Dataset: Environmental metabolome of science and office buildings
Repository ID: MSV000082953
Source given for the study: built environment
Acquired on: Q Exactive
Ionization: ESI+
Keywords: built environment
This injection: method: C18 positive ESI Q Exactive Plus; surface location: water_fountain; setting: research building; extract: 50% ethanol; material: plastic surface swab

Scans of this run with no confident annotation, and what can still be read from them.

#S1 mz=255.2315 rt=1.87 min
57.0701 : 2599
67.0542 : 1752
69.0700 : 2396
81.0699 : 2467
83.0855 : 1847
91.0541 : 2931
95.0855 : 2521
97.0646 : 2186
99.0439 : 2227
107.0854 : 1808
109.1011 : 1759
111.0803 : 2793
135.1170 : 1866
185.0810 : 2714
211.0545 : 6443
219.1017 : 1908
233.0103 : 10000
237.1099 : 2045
Ion formula C16H31O2+; adduct and structure open. Estimated probability 1.00.
Fragment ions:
  135.1170 C10H15+
  111.0803 C7H11O+
  109.1011 C8H13+
  107.0854 C8H11+
  99.0439 C5H7O2+
  97.0646 C6H9O+
  95.0855 C7H11+
  91.0541 C7H7+
  83.0855 C6H11+
  81.0699 C6H9+
  69.0700 C5H9+
  67.0542 C5H7+
  57.0701 C4H9+

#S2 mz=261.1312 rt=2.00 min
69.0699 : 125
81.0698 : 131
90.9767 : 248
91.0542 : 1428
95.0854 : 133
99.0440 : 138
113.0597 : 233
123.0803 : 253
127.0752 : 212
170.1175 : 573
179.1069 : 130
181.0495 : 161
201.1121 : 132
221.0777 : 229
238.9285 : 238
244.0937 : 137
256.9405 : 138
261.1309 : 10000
[M+Na]+ of C10H22O6; best candidate, uncertain: pentaethylene glycol, OCCOCCOCCOCCOCCO. This ion alone may not settle the call. Estimated probability 0.68.
Fragment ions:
  261.1309 C10H22NaO6+ precursor
  201.1121 C10H17O4+
  127.0752 C7H11O2+
  123.0803 C8H11O+
  113.0597 C6H9O2+
  99.0440 C5H7O2+
  95.0854 C7H11+
  91.0542 C7H7+
  81.0698 C6H9+
  69.0699 C5H9+

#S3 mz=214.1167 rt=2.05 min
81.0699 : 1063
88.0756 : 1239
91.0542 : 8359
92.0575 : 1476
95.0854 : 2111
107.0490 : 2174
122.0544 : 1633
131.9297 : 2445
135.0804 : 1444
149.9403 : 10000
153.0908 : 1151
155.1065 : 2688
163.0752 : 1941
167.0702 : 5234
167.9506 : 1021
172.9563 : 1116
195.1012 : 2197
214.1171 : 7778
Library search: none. Formula: undetermined. Small ions: 107.0490 C7H7O+, 88.0756 C4H10NO+, 81.0699 C6H9+.

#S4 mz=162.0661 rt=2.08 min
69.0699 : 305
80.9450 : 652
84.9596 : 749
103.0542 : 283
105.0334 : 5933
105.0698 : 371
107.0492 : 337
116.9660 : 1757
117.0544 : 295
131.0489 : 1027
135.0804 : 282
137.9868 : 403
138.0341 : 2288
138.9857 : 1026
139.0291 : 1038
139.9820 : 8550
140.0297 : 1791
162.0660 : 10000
Tentative composition C8H8N3O+. This spectrum alone may not be enough to confirm it.

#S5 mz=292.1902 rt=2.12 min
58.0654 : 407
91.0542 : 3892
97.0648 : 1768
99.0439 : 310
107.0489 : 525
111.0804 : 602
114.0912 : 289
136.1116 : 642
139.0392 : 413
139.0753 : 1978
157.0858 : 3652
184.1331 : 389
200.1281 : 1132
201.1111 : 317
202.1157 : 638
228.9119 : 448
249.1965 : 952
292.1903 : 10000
Tentative composition C17H26NO3+. Class: Benzene and substituted derivatives. Estimated probability 0.88.
Fragment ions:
  292.1903 C17H26NO3+ precursor
  200.1281 C10H18NO3+
  184.1331 C10H18NO2+
  157.0858 C8H13O3+
  139.0753 C8H11O2+
  139.0392 C7H7O3+
  136.1116 C9H14N+
  114.0912 C6H12NO+
  111.0804 C7H11O+
  107.0489 C7H7O+
  99.0439 C5H7O2+
  97.0648 C6H9O+
  91.0542 C7H7+
  58.0654 C3H8N+

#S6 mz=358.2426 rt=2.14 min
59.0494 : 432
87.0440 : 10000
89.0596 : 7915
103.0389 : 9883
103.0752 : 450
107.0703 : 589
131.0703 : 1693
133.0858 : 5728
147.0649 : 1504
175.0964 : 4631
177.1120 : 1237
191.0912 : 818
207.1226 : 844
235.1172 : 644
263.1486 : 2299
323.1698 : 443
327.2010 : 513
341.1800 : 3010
Tentative composition C15H36NO8+. Estimated probability 0.61.
Fragment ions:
  327.2010 C14H31O8+
  263.1486 C12H23O6+
  191.0912 C8H15O5+
  177.1120 C8H17O4+
  175.0964 C8H15O4+
  147.0649 C6H11O4+
  133.0858 C6H13O3+
  131.0703 C6H11O3+
  107.0703 C4H11O3+
  103.0752 C5H11O2+
  103.0389 C4H7O3+
  89.0596 C4H9O2+
  87.0440 C4H7O2+
  59.0494 C3H7O+

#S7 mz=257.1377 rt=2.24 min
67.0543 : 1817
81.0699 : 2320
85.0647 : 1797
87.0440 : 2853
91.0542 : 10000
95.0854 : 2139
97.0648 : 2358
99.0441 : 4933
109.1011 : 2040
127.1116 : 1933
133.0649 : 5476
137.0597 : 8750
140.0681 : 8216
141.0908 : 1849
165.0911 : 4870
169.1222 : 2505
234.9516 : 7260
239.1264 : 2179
Tentative composition C13H21O5+. Estimated probability 0.57.
Fragment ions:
  169.1222 C10H17O2+
  165.0911 C10H13O2+
  141.0908 C8H13O2+
  137.0597 C8H9O2+
  133.0649 C9H9O+
  127.1116 C8H15O+
  109.1011 C8H13+
  99.0441 C5H7O2+
  97.0648 C6H9O+
  95.0854 C7H11+
  91.0542 C7H7+
  87.0440 C4H7O2+
  85.0647 C5H9O+
  81.0699 C6H9+
  67.0543 C5H7+
Structure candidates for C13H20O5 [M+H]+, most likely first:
  0.42 2-[4-(3-Hydroxypropyl)-2-methoxyphenoxy]-1,3-propanediol, COc1cc(CCCO)ccc1OC(CO)CO
  0.58 not listed

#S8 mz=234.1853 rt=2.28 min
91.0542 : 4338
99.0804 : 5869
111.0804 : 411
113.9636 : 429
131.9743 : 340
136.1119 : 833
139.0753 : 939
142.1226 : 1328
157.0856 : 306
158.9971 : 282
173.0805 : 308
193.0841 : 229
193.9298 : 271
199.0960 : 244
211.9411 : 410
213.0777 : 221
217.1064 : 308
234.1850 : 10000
Ion C15H24NO+, likely [M]+ of C15H24NO; structure open. Class: Benzene and substituted derivatives. Estimated probability 0.82.
Fragment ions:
  234.1850 C15H24NO+ precursor
  142.1226 C8H16NO+
  136.1119 C9H14N+
  111.0804 C7H11O+
  99.0804 C6H11O+
  91.0542 C7H7+
Structure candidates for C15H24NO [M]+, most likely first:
  0.16 CC(=O)CCCC[N+](C)(C)Cc1ccccc1 (in silico)
  0.84 not listed

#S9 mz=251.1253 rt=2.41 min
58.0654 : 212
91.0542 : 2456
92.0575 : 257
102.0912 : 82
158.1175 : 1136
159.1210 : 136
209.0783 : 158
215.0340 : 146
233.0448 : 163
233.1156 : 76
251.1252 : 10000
Ion C12H20NaO4+, likely [M+Na]+ of C12H20O4; structure open. Estimated probability 0.82.
Fragment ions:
  251.1252 C12H20NaO4+ precursor
  209.0783 C9H14NaO4+
  91.0542 C7H7+

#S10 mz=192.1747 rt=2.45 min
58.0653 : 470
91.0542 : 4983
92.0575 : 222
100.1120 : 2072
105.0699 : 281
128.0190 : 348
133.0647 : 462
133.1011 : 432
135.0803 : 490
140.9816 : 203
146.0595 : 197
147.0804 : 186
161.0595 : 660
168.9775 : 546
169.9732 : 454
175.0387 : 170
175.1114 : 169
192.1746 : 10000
[M]+ of C13H22N; a weak lead is benzyl-butyl-dimethylazanium, CCCC[N+](C)(C)Cc1ccccc1 or something close to it. Class: Benzene and substituted derivatives. Estimated probability 0.50.
Fragment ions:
  192.1746 C13H22N+ precursor
  133.1011 C10H13+
  105.0699 C8H9+
  100.1120 C6H14N+
  91.0542 C7H7+
  58.0653 C3H8N+
Structure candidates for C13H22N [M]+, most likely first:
  0.41 benzyl-butyl-dimethylazanium, CCCC[N+](C)(C)Cc1ccccc1
  0.59 not listed

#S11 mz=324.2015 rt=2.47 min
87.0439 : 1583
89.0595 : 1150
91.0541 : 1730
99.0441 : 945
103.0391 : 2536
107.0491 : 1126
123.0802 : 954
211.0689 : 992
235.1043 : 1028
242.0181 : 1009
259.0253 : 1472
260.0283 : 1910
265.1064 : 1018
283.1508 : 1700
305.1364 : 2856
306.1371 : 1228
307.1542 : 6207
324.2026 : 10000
Tentative composition C14H30NO7+. This ion alone may not settle the call.

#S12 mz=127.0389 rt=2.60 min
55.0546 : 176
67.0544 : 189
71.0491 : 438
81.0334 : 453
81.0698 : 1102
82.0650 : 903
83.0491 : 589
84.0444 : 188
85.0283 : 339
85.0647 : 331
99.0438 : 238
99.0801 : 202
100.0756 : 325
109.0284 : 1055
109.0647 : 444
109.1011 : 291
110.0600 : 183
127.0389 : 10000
Ion formula C6H7O3+; adduct and structure open.

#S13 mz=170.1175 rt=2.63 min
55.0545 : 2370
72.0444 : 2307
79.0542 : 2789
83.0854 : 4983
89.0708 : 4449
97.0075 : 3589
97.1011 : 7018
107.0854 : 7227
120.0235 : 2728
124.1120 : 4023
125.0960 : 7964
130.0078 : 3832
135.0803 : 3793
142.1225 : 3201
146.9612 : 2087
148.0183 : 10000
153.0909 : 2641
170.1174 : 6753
Ion formula C9H16NO2+; adduct and structure open. Estimated probability 1.00.
Fragment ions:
  170.1174 C9H16NO2+ precursor
  153.0909 C9H13O2+
  142.1225 C8H16NO+
  135.0803 C9H11O+
  125.0960 C8H13O+
  124.1120 C8H14N+
  107.0854 C8H11+
  97.1011 C7H13+
  83.0854 C6H11+
  79.0542 C6H7+
  72.0444 C3H6NO+
  55.0545 C4H7+

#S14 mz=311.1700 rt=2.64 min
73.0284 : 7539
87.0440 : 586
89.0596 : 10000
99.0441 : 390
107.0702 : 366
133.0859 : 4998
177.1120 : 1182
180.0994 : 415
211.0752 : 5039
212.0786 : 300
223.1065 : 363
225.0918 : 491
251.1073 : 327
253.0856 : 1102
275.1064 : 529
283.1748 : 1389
[M+H]+ of C13H26O8; best candidate, uncertain: O=COCCOCCOCCOCCOCCOCCO. Class: Carboxylic acids and derivatives. Estimated probability 0.68.
Fragment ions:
  283.1748 C12H27O7+
  177.1120 C8H17O4+
  133.0859 C6H13O3+
  89.0596 C4H9O2+
  87.0440 C4H7O2+
  73.0284 C3H5O2+
Structure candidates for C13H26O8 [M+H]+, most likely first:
  0.68 O=COCCOCCOCCOCCOCCOCCO
  0.03 O=C(O)CCOCCOCCOCCOCCOCCO
  0.29 not listed

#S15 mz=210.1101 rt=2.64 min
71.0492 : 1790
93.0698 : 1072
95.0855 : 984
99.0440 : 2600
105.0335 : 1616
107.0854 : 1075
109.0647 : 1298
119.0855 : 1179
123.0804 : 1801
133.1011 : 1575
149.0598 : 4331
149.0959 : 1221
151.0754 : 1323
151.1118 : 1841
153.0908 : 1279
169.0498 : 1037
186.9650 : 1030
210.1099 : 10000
Ion formula C9H17NNaO3+; adduct and structure open. This ion alone may not settle the call. Estimated probability 0.98.
Fragment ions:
  210.1099 C9H17NNaO3+ precursor
  153.0908 C9H13O2+
  151.0754 C9H11O2+
  123.0804 C8H11O+
  119.0855 C9H11+
  109.0647 C7H9O+
  107.0854 C8H11+
  105.0335 C7H5O+
  99.0440 C5H7O2+
  95.0855 C7H11+
  93.0698 C7H9+
  71.0492 C4H7O+
